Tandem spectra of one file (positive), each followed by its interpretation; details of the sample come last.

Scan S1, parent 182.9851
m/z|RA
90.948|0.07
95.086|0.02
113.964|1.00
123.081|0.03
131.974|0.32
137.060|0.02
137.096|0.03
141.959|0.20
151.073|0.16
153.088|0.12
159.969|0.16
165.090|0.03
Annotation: Likely iron adduct ion: FeC5H7N2O2+. This scan alone may not settle the call. Estimated probability 0.84. Elutes at 1.6 min.

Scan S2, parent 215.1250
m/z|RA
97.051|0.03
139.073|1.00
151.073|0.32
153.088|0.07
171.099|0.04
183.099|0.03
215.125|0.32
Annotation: Tentatively 2-N,4-N-bis(methoxymethyl)-1,3,5-triazine-2,4,6-triamine, COCNc1nc(N)nc(NCOC)n1 or a related isomer (C7H14N6O2, [M+H]+). Estimated probability 0.51. Elutes at 1.6 min.
Chance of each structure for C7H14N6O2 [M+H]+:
  2-N,2-N-bis(methoxymethyl)-1,3,5-triazine-2,4,6-triamine, COCN(COC)c1nc(N)nc(N)n1, p=0.30
  2-N,4-N-bis(methoxymethyl)-1,3,5-triazine-2,4,6-triamine, COCNc1nc(N)nc(NCOC)n1, p=0.30
  something else, p=0.40

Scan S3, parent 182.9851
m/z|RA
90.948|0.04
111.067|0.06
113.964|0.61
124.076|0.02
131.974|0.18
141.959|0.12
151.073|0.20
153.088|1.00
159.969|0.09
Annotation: Likely iron adduct ion: FeC5H7N2O2+. Estimated probability 0.71. Elutes at 1.5 min.

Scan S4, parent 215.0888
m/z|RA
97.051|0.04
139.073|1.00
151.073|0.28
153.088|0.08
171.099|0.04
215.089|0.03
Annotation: C8H16NaO5+; most likely C8H16O5 as [M+Na]+. No structure assigned. This scan alone may not settle the call. Estimated probability 0.76. Elutes at 1.5 min.
Peak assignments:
  m/z 139.073 C6H12NaO2+ (C2H4O3 lost)
  m/z 151.073 C7H12NaO2+ (CH2O2 + H2O lost)
  m/z 153.088 C7H14NaO2+ (CH2O3 lost)
  m/z 215.089 precursor

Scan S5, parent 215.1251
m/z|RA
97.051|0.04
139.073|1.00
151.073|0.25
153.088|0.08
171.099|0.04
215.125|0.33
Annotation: Tentatively 2-N,4-N-bis(methoxymethyl)-1,3,5-triazine-2,4,6-triamine, COCNc1nc(N)nc(NCOC)n1 or a related isomer (C7H14N6O2, [M+H]+). Estimated probability 0.51. Elutes at 1.5 min.
Chance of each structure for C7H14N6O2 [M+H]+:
  2-N,2-N-bis(methoxymethyl)-1,3,5-triazine-2,4,6-triamine, COCN(COC)c1nc(N)nc(N)n1, p=0.30
  2-N,4-N-bis(methoxymethyl)-1,3,5-triazine-2,4,6-triamine, COCNc1nc(N)nc(NCOC)n1, p=0.30
  something else, p=0.40

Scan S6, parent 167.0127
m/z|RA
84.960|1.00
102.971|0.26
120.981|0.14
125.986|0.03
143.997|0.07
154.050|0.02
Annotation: Reads as inorganic or metal-containing ion. Estimated probability 0.80. Elutes at 1.7 min.

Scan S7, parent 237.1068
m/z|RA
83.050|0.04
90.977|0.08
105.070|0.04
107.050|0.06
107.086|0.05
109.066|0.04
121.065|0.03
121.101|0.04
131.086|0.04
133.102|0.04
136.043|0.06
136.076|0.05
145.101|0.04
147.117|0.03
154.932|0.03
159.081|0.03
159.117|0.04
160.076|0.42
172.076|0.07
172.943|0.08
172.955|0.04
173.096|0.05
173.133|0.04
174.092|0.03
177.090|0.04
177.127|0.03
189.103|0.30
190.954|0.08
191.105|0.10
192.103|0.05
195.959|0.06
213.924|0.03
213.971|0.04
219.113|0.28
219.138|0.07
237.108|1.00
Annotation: Ion formula C7H14N6NaO2+; adduct and structure open. Another ion of the same compound would help confirm this. Elutes at 1.4 min.

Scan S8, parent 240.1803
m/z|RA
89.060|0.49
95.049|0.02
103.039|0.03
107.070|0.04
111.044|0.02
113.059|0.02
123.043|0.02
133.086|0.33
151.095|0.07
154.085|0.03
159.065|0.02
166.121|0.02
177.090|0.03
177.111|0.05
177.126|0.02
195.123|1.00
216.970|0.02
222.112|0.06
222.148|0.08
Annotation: C10H26NO5+; most likely C10H22O5 as [M+NH4]+. No structure assigned. Likely class: Organooxygen compounds. This scan alone may not settle the call. Estimated probability 0.78. Elutes at 1.7 min.
Chance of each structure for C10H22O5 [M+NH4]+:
  3,6,9,12-Tetraoxatetradecan-1-ol, CCOCCOCCOCCOCCO, p=0.35
  something else, p=0.65
Peak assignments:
  m/z 89.060 C4H9O2+
  m/z 195.123 C8H19O5+ (C2H7N lost)

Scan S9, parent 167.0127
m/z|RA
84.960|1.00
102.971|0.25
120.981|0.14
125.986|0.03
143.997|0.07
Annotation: Reads as inorganic or metal-containing ion. Estimated probability 0.80. Elutes at 1.6 min.

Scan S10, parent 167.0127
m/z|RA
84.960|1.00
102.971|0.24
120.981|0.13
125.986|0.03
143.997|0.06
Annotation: Reads as inorganic or metal-containing ion. Estimated probability 0.80. Elutes at 1.7 min.

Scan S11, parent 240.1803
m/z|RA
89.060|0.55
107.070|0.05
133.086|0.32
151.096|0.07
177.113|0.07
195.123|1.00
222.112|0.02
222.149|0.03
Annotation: Likely 3,6,9,12-Tetraoxatetradecan-1-ol, CCOCCOCCOCCOCCO (C10H22O5, [M+NH4]+). Likely class: Organooxygen compounds. Estimated probability 0.72. Elutes at 1.5 min.
Chance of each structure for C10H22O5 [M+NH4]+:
  3,6,9,12-Tetraoxatetradecan-1-ol, CCOCCOCCOCCOCCO, p=0.72
  something else, p=0.28
Peak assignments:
  m/z 89.060 C4H9O2+
  m/z 107.070 C4H11O3+ (*OCCOCCO)
  m/z 151.096 C6H15O4+ (*OCCOCCOCCO)
  m/z 177.113 C8H17O4+ (C2H9NO lost)
  m/z 195.123 C8H19O5+ (C2H7N lost)

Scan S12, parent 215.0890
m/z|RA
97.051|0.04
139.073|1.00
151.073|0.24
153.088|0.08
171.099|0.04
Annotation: C8H16NaO5+; most likely C8H16O5 as [M+Na]+. No structure assigned. This scan alone may not settle the call. Estimated probability 0.76. Elutes at 1.4 min.
Peak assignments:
  m/z 139.073 C6H12NaO2+ (C2H4O3 lost)
  m/z 151.073 C7H12NaO2+ (CH2O2 + H2O lost)
  m/z 153.088 C7H14NaO2+ (CH2O3 lost)
  m/z 171.099 C7H16NaO3+ (CO2 lost)

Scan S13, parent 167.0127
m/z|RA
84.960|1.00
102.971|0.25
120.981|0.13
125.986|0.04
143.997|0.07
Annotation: Reads as inorganic or metal-containing ion. Estimated probability 0.80. Elutes at 1.5 min.

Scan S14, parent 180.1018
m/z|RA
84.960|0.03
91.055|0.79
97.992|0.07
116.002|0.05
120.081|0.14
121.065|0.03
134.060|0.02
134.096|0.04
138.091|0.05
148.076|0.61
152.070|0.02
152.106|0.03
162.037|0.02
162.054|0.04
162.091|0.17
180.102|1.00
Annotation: C10H14NO2+; most likely C10H13NO2 as [M+H]+. No structure assigned. Estimated probability 0.87. Elutes at 1.7 min.
Peak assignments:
  m/z 91.055 C7H7+ (C3H7NO2 lost)
  m/z 120.081 C8H10N+ (C2H4O2 lost)
  m/z 134.096 C9H12N+ (CH2O2 lost)
  m/z 138.091 C8H12NO+ (C2H2O lost)
  m/z 148.076 C9H10NO+ (CH4O lost)
  m/z 162.091 C10H12NO+ (H2O lost)
  m/z 180.102 precursor

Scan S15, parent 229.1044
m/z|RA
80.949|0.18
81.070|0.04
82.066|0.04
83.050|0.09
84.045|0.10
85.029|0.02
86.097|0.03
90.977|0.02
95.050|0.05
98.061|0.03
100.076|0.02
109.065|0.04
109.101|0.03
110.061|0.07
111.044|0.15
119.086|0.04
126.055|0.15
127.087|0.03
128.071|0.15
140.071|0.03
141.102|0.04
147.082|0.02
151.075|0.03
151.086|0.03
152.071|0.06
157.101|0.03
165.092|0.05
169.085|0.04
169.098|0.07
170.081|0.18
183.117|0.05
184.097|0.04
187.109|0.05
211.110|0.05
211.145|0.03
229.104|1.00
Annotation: Small ions: 157.101 C12H13+, 152.071 C8H10NO2+, 119.086 C9H11+, 100.076 C5H10NO+. No formula scored well. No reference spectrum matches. Elutes at 1.6 min.

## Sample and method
Source given for the study: environmental samples
MS platform: Q Exactive
Preparation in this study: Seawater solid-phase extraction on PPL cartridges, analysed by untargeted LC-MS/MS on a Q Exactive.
Material: coastal sea water DOM
Extract: PPL solid-phase extraction
Title: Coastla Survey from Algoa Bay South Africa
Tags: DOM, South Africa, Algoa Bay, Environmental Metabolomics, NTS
